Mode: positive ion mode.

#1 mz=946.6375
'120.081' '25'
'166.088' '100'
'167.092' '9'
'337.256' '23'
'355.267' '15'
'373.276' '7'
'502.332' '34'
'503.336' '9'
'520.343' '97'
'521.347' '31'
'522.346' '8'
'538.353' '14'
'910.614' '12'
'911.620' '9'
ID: Losses from the precursor: 2 H2O to 910.614. Small ions: 120.081 C8H10N+. tR 410 s.

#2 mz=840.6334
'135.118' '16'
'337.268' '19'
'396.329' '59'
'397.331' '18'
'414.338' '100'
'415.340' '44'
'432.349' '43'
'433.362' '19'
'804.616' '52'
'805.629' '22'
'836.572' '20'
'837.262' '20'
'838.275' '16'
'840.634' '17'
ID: Losses from the precursor: 2 H2O to 804.616. Small ions: 135.118 C10H15+. tR 419 s.

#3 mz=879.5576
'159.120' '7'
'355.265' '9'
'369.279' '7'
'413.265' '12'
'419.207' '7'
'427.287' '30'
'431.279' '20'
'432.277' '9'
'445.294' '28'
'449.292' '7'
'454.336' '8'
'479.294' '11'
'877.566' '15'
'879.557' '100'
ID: No confident match or formula. tR 418 s.

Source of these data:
Instrument: maXis
Method: maXis Q-ToF LC-MS/MS
Material: synthetic conjugated bile acid mixture (bile acids CA, CDCA, DCA, HDCA, UDCA, muricholic acids with amino acids)
Run type: standard
Dataset: Synthetic Conjugated Bile Acid Mixtures qtof
Tags: bile acids, synthesis, standards
